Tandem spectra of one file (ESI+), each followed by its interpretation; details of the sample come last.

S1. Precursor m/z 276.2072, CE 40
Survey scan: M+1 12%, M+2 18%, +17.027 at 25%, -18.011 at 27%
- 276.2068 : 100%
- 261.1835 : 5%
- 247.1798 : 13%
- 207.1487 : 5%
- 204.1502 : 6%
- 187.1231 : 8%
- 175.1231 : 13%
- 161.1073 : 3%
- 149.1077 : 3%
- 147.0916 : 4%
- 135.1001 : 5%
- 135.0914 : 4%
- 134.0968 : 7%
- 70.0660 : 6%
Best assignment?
By mass alone: 149.1077 C9H13N2+, 70.0660 C4H8N+. Commonly read as 70.0660 (proline immonium), though other structures fit. Retention 15.4 min.

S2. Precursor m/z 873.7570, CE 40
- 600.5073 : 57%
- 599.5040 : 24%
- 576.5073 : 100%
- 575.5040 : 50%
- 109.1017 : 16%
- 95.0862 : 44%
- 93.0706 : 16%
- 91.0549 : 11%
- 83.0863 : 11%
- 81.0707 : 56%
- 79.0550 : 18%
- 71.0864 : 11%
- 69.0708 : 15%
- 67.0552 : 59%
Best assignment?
By mass alone: 109.1017 C8H13+, 95.0862 C7H11+, 93.0706 C7H9+, 91.0549 C7H7+, 83.0863 C6H11+, 81.0707 C6H9+, 79.0550 C6H7+, 71.0864 C5H11+, 69.0708 C5H9+, 67.0552 C5H7+. The spectrum may be mixed. Retention 15.7 min.

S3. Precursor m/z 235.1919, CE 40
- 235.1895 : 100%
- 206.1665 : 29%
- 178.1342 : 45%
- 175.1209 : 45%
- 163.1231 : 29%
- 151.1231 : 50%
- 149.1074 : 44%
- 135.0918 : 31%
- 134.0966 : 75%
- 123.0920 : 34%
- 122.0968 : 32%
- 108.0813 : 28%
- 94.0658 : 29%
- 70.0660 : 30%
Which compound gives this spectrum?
By mass alone: 151.1231 C9H15N2+, 123.0920 C7H11N2+, 108.0813 C7H10N+, 94.0658 C6H8N+, 70.0660 C4H8N+. Commonly read as 70.0660 (proline immonium), though other structures fit. The spectrum may be mixed. Retention 15.5 min.

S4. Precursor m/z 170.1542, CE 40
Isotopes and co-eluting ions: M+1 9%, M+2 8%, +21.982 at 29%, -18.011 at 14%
- 170.1531 : 15% C10H20NO+ (precursor)
- 153.1388 : 10%
- 128.1073 : 49% C7H14NO+ (loss of C3H6)
- 113.1078 : 6%
- 112.1126 : 5% C7H14N+ (loss of C3H6O)
- 112.0762 : 6% C6H10NO+ (loss of C4H10)
- 110.0969 : 9% C7H12N+ (loss of C3H8O)
- 98.0971 : 6% C6H12N+ (loss of C4H8O)
- 85.0767 : 5%
- 84.0815 : 5% C5H10N+ (loss of C5H10O)
- 71.0500 : 6% C4H7O+ (loss of C6H13N)
- 70.0660 : 100% C4H8N+ (loss of C6H12O)
- 58.0661 : 14% C3H8N+ (loss of C7H12O)
- 56.0505 : 7% C3H6N+ (loss of C7H14O)
Which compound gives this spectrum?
Likely formula C10H19NO ([M+H]+, ion C10H20NO+). (p = 0.73). Retention 15.6 min.

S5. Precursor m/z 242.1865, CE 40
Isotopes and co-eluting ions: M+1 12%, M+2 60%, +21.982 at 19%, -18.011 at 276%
- 242.1863 : 100% C12H24N3O2+ (precursor)
- 182.1262 : 8%
- 181.1332 : 7%
- 155.1180 : 7% C8H15N2O+ (loss of C4H9NO)
- 126.0918 : 8% C7H12NO+ (loss of C5H12N2O)
- 113.0713 : 4% C5H9N2O+ (loss of C7H15NO)
- 98.0971 : 4% C6H12N+ (loss of C6H12N2O2)
- 88.0764 : 14% C4H10NO+ (loss of C8H14N2O)
- 85.0767 : 3% C4H9N2+ (loss of C8H15NO2)
- 84.0815 : 4% C5H10N+ (loss of C7H14N2O2)
- 72.0816 : 17% C4H10N+ (loss of C8H14N2O2)
- 71.0500 : 4% C4H7O+ (loss of C8H17N3O)
- 70.0660 : 9% C4H8N+ (loss of C8H16N2O2)
- 58.0661 : 11% C3H8N+ (loss of C9H16N2O2)
Identity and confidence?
Best ion formula, uncertain: C12H24N3O2+. This spectrum alone may not be enough to confirm it. (p = 0.60). Retention 16.0 min.

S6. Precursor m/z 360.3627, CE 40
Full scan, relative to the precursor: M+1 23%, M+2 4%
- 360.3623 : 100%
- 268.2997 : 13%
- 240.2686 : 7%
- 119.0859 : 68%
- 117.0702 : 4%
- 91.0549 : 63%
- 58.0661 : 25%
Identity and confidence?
Formula candidates: C25H46N+, score 0.88. Under C25H46N+: assigned ions: 119.0859 C9H11+, 117.0702 C9H9+, 91.0549 C7H7+, 58.0661 C3H8N+. Retention 16.1 min.

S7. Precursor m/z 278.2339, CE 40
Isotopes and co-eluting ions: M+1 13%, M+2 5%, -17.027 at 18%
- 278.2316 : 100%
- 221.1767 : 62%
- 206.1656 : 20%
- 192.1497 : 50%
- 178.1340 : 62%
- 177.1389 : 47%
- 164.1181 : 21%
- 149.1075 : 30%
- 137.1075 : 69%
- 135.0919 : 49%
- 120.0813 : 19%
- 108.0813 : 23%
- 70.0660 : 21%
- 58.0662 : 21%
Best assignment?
By mass alone: 149.1075 C9H13N2+, 137.1075 C8H13N2+, 70.0660 C4H8N+, 58.0662 C3H8N+. Commonly read as 70.0660 (proline immonium), though other structures fit. Retention 15.6 min.

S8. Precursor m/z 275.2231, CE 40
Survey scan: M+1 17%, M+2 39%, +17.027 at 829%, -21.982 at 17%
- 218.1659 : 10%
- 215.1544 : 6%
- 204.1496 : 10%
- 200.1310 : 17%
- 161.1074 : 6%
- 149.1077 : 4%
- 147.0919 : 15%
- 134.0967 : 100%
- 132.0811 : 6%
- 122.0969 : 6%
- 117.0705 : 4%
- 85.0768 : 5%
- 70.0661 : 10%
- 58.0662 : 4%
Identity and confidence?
Formula candidates: C16H27N4+, score 0.44. By mass alone: 147.0919 C9H11N2+, 132.0811 C9H10N+, 70.0661 C4H8N+. Retention 15.4 min.

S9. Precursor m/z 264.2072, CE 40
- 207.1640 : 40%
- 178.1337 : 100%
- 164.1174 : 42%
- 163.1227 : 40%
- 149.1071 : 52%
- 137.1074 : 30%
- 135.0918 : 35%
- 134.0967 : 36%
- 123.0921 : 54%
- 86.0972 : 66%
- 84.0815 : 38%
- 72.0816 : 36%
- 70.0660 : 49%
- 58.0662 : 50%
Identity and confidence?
By mass alone: 137.1074 C8H13N2+, 123.0921 C7H11N2+, 86.0972 C5H12N+, 84.0815 C5H10N+, 72.0816 C4H10N+, 70.0660 C4H8N+, 58.0662 C3H8N+. Commonly read as 86.0972 (leucine or isoleucine immonium), 84.0815 (lysine or pipecolate immonium), 70.0660 (proline immonium), though other structures fit. The spectrum may be mixed. Retention 15.9 min.

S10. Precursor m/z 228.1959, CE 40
- 228.1955 : 21% C13H26NO2+ (precursor)
- 198.1602 : 17%
- 168.1367 : 15%
- 168.1127 : 42%
- 167.1180 : 12%
- 155.1181 : 23%
- 127.0868 : 11%
- 125.0714 : 23%
- 113.0714 : 15%
- 112.0761 : 25% C6H10NO+ (loss of C7H16O)
- 85.0768 : 12%
- 84.0815 : 22% C5H10N+ (loss of C8H16O2)
- 74.0609 : 33% C3H8NO+ (loss of C10H18O)
- 58.0661 : 100% C3H8N+ (loss of C10H18O2)
What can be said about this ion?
Best ion formula, uncertain: C13H26NO2+. (p = 0.58) The spectrum may be mixed. Retention 15.6 min.

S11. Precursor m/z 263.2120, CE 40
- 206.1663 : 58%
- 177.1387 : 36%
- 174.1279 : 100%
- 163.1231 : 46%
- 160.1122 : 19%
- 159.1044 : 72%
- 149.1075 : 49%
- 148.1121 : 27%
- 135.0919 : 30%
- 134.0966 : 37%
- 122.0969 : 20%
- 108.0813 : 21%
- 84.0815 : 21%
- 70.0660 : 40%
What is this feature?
By mass alone: 174.1279 C12H16N+, 160.1122 C11H14N+, 149.1075 C9H13N2+, 108.0813 C7H10N+, 84.0815 C5H10N+, 70.0660 C4H8N+. Commonly read as 84.0815 (lysine or pipecolate immonium), 70.0660 (proline immonium), though other structures fit. The spectrum may be mixed. Retention 15.9 min.

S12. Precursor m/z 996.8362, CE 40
- 142.1231 : 5% C8H16NO+
- 116.1075 : 100% C6H14NO+
- 99.0811 : 8% C6H11O+
What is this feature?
Best ion formula, uncertain: C66H110NO5+. Another ion of the same compound would help confirm this. (p = 0.66) The spectrum may be mixed. Retention 15.7 min.

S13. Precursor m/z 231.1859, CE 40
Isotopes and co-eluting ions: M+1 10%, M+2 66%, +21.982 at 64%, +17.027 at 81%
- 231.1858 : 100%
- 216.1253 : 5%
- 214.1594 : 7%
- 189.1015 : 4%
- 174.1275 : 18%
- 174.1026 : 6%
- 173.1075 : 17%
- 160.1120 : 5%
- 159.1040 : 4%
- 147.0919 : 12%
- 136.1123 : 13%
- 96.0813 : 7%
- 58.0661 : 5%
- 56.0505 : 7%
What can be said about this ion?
Neutral losses: NH3 to 214.1594. By mass alone: 173.1075 C11H13N2+, 147.0919 C9H11N2+, 136.1123 C9H14N+, 96.0813 C6H10N+, 58.0661 C3H8N+, 56.0505 C3H6N+. Retention 15.1 min.

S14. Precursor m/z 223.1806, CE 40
- 223.1820 : 100% C13H23N2O+ (precursor)
- 179.1264 : 33%
- 166.1230 : 35% C10H16NO+ (loss of C3H7N)
- 154.1229 : 43% C9H16NO+ (loss of C4H7N)
- 148.0759 : 46%
- 126.0917 : 37% C7H12NO+ (loss of C6H11N)
- 108.0814 : 42% C7H10N+ (loss of C6H13NO)
- 98.0971 : 86% C6H12N+ (loss of C7H11NO)
- 98.0608 : 29% C5H8NO+ (loss of C8H15N)
- 97.0768 : 41% C5H9N2+ (loss of C8H14O)
- 96.0815 : 34% C6H10N+ (loss of C7H13NO)
- 84.0815 : 34% C5H10N+ (loss of C8H13NO)
- 70.0660 : 92% C4H8N+ (loss of C9H15NO)
- 58.0661 : 35% C3H8N+ (loss of C10H15NO)
Identity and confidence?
Best ion formula, uncertain: C13H23N2O+. Another ion of the same compound would help confirm this. (p = 0.87) The spectrum may be mixed. Retention 15.4 min.

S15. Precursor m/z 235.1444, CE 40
- 235.1454 : 98% C13H19N2O2+ (precursor)
- 206.1659 : 45%
- 178.1348 : 58%
- 175.1239 : 55% C11H15N2+ (loss of C2H4O2)
- 163.1228 : 39%
- 151.1231 : 70% C9H15N2+ (loss of C4H4O2)
- 149.1075 : 59% C9H13N2+ (loss of C4H6O2)
- 135.0923 : 41%
- 134.0967 : 100%
- 123.0920 : 39% C7H11N2+ (loss of C6H8O2)
- 122.0968 : 50%
- 108.0813 : 42% C7H10N+ (loss of C6H9NO2)
- 94.0658 : 40% C6H8N+ (loss of C7H11NO2)
- 70.0660 : 39% C4H8N+ (loss of C9H11NO2)
Identity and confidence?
Best ion formula, uncertain: C13H19N2O2+. This spectrum alone may not be enough to confirm it. (p = 0.73) The spectrum may be mixed. Retention 16.2 min.

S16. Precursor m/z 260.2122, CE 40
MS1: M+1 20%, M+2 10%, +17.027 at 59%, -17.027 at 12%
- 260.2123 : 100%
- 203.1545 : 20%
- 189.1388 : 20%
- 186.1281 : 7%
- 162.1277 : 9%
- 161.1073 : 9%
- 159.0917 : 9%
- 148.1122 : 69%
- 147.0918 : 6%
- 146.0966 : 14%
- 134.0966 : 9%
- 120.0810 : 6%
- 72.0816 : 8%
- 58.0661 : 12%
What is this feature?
Formula candidates: C16H26N3+, score 0.80. Top candidate: [M+H]+ of C16H25N3. Under C16H26N3+: fragments: 203.1545 C13H19N2+, 189.1388 C12H17N2+, 186.1281 C13H16N+, 162.1277 C11H16N+, 161.1073 C10H13N2+, 159.0917 C10H11N2+, 148.1122 C10H14N+, 147.0918 C9H11N2+, 146.0966 C10H12N+, 72.0816 C4H10N+, 58.0661 C3H8N+. Retention 15.8 min.

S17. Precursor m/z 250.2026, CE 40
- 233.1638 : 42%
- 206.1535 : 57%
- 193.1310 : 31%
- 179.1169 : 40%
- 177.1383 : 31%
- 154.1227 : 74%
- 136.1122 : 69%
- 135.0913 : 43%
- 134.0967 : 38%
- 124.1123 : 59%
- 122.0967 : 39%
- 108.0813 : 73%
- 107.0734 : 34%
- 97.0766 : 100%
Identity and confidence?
Formula candidates: C13H24N5+, score 0.17. By mass alone: 97.0766 C5H9N2+. The spectrum may be mixed. Retention 15.2 min.

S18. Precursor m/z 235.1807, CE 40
- 206.1666 : 45%
- 192.1528 : 37% C13H20O+•
- 178.1344 : 63%
- 175.1237 : 53% C11H15N2+ (loss of C3H8O)
- 163.1231 : 37% C10H15N2+ (loss of C4H8O)
- 151.1231 : 72% C9H15N2+ (loss of C5H8O)
- 149.1074 : 65% C9H13N2+ (loss of C5H10O)
- 135.0920 : 43%
- 134.0967 : 100%
- 123.0920 : 48% C7H11N2+ (loss of C7H12O)
- 122.0969 : 49%
- 108.0813 : 35% C7H10N+ (loss of C7H13NO)
- 94.0658 : 41% C6H8N+ (loss of C8H15NO)
- 70.0660 : 36% C4H8N+ (loss of C10H15NO)
Annotation?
Best ion formula, uncertain: C14H23N2O+. Another ion of the same compound would help confirm this. (p = 0.90) The spectrum may be mixed. Retention 15.9 min.

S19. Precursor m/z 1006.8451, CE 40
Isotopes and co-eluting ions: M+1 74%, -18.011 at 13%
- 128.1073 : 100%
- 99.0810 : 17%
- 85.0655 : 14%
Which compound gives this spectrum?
By mass alone: 99.0810 C6H11O+, 85.0655 C5H9O+. Retention 15.4 min.

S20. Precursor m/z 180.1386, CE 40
- 180.1377 : 100% C11H18NO+ (precursor)
- 163.1229 : 37%
- 151.1231 : 78%
- 138.0918 : 78% C8H12NO+ (loss of C3H6)
- 137.1075 : 57%
- 123.0920 : 94%
- 122.0968 : 66%
- 120.0812 : 67%
- 111.0924 : 30%
- 110.0970 : 34% C7H12N+ (loss of C4H6O)
- 108.0814 : 36% C7H10N+ (loss of C4H8O)
- 94.0658 : 40% C6H8N+ (loss of C5H10O)
- 70.0660 : 80% C4H8N+ (loss of C7H10O)
- 58.0661 : 32% C3H8N+ (loss of C8H10O)
Which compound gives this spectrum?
Best ion formula, uncertain: C11H18NO+. (p = 0.52) The spectrum may be mixed. Retention 15.4 min.

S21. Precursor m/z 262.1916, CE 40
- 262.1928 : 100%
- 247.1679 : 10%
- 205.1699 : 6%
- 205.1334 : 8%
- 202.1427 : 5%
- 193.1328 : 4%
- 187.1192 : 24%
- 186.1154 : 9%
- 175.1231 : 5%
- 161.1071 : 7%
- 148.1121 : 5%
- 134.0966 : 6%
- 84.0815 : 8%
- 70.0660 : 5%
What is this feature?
By mass alone: 84.0815 C5H10N+, 70.0660 C4H8N+. Commonly read as 84.0815 (lysine or pipecolate immonium), 70.0660 (proline immonium), though other structures fit. The spectrum may be mixed. Retention 15.9 min.

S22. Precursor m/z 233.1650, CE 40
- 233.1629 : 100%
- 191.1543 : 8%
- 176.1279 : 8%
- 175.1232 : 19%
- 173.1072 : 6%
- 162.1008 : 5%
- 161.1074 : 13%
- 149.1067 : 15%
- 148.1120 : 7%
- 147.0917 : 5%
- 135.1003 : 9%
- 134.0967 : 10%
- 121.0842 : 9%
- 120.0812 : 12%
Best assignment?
Neutral losses: C2H2O to 191.1543. The spectrum may be mixed. Retention 15.9 min.

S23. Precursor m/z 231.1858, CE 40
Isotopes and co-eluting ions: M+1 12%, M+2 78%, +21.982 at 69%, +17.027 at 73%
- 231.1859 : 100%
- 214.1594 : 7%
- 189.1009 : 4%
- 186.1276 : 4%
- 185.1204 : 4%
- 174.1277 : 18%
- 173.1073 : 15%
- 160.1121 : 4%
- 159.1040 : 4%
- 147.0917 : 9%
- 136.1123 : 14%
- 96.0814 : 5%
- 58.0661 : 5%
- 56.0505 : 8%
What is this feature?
Neutral losses: NH3 to 214.1594, C2H7N to 186.1276. By mass alone: 136.1123 C9H14N+, 96.0814 C6H10N+, 58.0661 C3H8N+, 56.0505 C3H6N+. Retention 16.3 min.

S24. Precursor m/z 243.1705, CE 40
- 243.1703 : 100% C12H23N2O3+ (precursor)
- 225.1593 : 8%
- 213.1602 : 8% C11H21N2O2+ (loss of CH2O)
- 201.1237 : 8% C9H17N2O3+ (loss of C3H6)
- 186.1279 : 32%
- 183.1132 : 19% C9H15N2O2+ (loss of C3H8O)
- 159.0917 : 9% C10H11N2+ (loss of C2H12O3)
- 124.0760 : 8% C7H10NO+ (loss of C5H13NO2)
- 112.0762 : 11% C6H10NO+ (loss of C6H13NO2)
- 110.0605 : 8% C6H8NO+ (loss of C6H15NO2)
- 96.0450 : 13% C5H6NO+ (loss of C7H17NO2)
- 72.0816 : 25% C4H10N+ (loss of C8H13NO3)
- 70.0660 : 27% C4H8N+ (loss of C8H15NO3)
- 58.0661 : 25% C3H8N+ (loss of C9H15NO3)
What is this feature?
Best ion formula, uncertain: C12H23N2O3+. This spectrum alone may not be enough to confirm it. (p = 0.76) The spectrum may be mixed. Retention 16.0 min.

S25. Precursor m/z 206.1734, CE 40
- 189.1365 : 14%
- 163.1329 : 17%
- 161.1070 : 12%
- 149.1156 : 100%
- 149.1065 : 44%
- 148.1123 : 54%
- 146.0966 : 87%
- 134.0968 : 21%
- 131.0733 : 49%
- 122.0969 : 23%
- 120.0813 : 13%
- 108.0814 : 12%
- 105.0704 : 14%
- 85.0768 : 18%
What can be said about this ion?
No confident match or formula. The spectrum may be mixed. Retention 16.2 min.

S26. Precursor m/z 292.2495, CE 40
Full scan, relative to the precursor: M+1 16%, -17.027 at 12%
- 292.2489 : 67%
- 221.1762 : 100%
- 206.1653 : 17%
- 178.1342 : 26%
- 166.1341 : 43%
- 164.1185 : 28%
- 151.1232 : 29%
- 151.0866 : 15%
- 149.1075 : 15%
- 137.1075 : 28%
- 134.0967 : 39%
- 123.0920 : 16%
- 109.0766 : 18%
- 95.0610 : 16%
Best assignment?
By mass alone: 166.1341 C9H16N3+, 164.1185 C9H14N3+, 151.1232 C9H15N2+, 149.1075 C9H13N2+, 137.1075 C8H13N2+, 123.0920 C7H11N2+, 109.0766 C6H9N2+, 95.0610 C5H7N2+. Retention 15.5 min.

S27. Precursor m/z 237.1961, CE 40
- 195.1129 : 100%
- 180.0892 : 16%
- 179.1173 : 16%
- 177.1387 : 29% C11H17N2+ (loss of C3H8O)
- 177.1023 : 19%
- 163.0867 : 17%
- 151.0864 : 14%
- 135.0917 : 14%
- 123.0920 : 33% C7H11N2+ (loss of C7H14O)
- 122.0968 : 16%
- 111.0558 : 39% C5H7N2O+ (loss of C9H18)
- 94.0658 : 23% C6H8N+ (loss of C8H17NO)
- 84.0815 : 14% C5H10N+ (loss of C9H15NO)
- 70.0660 : 27% C4H8N+ (loss of C10H17NO)
Annotation?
Best ion formula, uncertain: C14H25N2O+. Another ion of the same compound would help confirm this. (p = 0.78) The spectrum may be mixed. Retention 15.9 min.

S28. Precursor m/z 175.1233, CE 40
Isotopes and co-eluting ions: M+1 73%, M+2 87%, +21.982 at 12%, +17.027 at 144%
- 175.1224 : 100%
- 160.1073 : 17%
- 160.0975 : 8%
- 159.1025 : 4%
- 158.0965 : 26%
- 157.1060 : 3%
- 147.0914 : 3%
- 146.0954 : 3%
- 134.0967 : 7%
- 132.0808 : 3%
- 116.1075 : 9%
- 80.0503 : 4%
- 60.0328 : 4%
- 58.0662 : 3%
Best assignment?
Neutral losses: NH3 to 158.0965, C2H4 to 147.0914. By mass alone: 132.0808 C9H10N+, 80.0503 C5H6N+, 58.0662 C3H8N+. Retention 15.1 min.

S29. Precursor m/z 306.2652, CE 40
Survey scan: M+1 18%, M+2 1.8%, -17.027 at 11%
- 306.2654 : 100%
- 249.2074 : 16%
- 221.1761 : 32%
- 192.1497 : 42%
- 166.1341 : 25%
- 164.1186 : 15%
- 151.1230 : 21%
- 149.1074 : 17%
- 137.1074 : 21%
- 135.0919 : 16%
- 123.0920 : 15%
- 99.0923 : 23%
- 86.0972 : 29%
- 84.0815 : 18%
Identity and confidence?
By mass alone: 166.1341 C9H16N3+, 164.1186 C9H14N3+, 137.1074 C8H13N2+, 123.0920 C7H11N2+, 99.0923 C5H11N2+, 86.0972 C5H12N+, 84.0815 C5H10N+. Commonly read as 86.0972 (leucine or isoleucine immonium), 84.0815 (lysine or pipecolate immonium), though other structures fit. Retention 15.4 min.

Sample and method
Sample origin: Mus musculus
Acquired on: Thermo Q Exactive Plus Orbitrap
Treatment: transverse aortic constriction
Method: positive ion mode, reversed phase C18
Genotype: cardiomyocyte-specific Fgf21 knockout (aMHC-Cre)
Time: 8 weeks post-surgery
Material: heart
Sample metadata: sample source: Heart
Dataset: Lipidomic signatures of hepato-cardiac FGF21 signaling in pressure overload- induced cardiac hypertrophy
